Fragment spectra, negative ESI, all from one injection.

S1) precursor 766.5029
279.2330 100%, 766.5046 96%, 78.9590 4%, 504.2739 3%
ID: Tentatively the lipid PS O-36:5 (C42H74NO9P, [M-H]-). Estimated probability 0.54.
Annotated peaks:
  78.9590 O3P-
  279.2330 C18H31O2-
  766.5046 C42H73NO9P- (precursor)

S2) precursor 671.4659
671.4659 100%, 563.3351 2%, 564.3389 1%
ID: The ion is C37H68O8P-. This scan alone may not settle the call.

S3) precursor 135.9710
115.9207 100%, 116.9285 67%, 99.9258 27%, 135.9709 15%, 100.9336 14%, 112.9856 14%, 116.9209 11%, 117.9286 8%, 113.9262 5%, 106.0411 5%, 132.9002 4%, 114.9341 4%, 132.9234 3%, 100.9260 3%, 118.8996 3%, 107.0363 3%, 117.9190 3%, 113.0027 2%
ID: Reads as inorganic or metal-containing ion. Estimated probability 0.80.

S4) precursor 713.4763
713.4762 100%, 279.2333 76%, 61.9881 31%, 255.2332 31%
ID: Best ion formula, uncertain: C39H70O9P-. Likely class: Glycerophospholipids. Estimated probability 0.85.
Annotated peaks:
  255.2332 C16H31O2-
  279.2333 C18H31O2-
  713.4762 C39H70O9P- (precursor)

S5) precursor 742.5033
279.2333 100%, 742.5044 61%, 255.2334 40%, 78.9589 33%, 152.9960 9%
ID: Ion C40H73NO9P-, likely [M-H]- of C40H74NO9P; structure open. Likely class: Glycerophospholipids. Estimated probability 0.72.
Structure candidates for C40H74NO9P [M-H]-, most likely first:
  CCCCCC=CCC=CCCCCCCCC(=O)OC(COC(=O)CCCCCCCCCCCCCCC)COP(=O)(O)OCCNC=O (in silico), p=6%
  CCCCCC=CCC=CCCCCCCCC(=O)OC(COC(=O)CCCCCCCCCCCCCCC)COP(=O)(O)OCC(N)C=O (in silico), p=3%
  other, p=91%
Annotated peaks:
  78.9589 O3P-
  152.9960 C3H6O5P-
  255.2334 C16H31O2-
  279.2333 C18H31O2-
  742.5044 C40H73NO9P- (precursor)

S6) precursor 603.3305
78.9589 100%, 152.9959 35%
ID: Best ion formula, uncertain: C30H52O10P-.
Annotated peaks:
  78.9589 O3P-
  152.9959 C3H6O5P-

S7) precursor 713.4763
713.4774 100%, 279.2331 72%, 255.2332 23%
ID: Ion C39H70O9P-, likely [M-H]- of C39H71O9P; structure open. Likely class: Glycerophospholipids. Estimated probability 0.76.
Annotated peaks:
  255.2332 C16H31O2-
  279.2331 C18H31O2-
  713.4774 C39H70O9P- (precursor)

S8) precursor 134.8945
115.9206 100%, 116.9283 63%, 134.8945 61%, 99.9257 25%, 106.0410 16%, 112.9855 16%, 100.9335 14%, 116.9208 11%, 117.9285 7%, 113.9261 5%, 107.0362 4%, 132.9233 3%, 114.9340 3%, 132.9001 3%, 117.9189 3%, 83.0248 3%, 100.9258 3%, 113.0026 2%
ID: Reads as inorganic or metal-containing ion. Estimated probability 0.80.

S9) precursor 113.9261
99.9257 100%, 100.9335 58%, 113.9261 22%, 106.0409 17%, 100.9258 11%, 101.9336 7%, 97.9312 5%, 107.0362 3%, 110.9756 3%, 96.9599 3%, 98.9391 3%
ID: Reads as inorganic or metal-containing ion. Estimated probability 0.80.

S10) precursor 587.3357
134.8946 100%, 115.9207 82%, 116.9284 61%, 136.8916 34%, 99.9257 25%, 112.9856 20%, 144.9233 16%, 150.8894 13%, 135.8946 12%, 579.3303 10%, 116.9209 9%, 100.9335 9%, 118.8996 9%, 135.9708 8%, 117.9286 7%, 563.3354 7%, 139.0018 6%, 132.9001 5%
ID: Best ion formula, uncertain: C30H52O9P-. This scan alone may not settle the call. Some main peaks are unassigned, so the spectrum may be mixed.

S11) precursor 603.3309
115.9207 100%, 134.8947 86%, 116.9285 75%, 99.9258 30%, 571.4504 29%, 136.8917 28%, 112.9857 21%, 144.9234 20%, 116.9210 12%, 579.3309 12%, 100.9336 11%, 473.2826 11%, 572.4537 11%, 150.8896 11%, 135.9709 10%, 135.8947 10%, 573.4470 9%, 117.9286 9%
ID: The ion is C30H52O10P-. This scan alone may not settle the call. Some main peaks are unassigned, so the spectrum may be mixed.

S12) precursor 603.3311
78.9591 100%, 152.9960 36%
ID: Best ion formula, uncertain: C30H52O10P-.
Annotated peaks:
  78.9591 O3P-
  152.9960 C3H6O5P-

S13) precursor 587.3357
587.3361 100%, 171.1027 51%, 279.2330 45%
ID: Tentatively the lipid PA 27:3;O (C30H53O9P, [M-H]-). This scan alone may not settle the call. Estimated probability 0.57.
Annotated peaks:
  171.1027 C9H15O3-
  279.2330 C18H31O2-
  587.3361 C30H52O9P- (precursor)

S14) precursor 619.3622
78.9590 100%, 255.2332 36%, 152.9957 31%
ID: Tentatively the lipid PA 28:2;O2 (C31H57O10P, [M-H]-). Estimated probability 0.67.
Annotated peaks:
  78.9590 O3P-
  152.9957 C3H6O5P-
  255.2332 C16H31O2-

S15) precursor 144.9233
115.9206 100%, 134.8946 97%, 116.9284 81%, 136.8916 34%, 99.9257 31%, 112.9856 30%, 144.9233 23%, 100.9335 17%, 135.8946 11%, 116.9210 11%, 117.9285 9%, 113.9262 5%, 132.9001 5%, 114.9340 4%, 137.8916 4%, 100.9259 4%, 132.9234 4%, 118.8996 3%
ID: Reads as inorganic or metal-containing ion. Estimated probability 0.80.
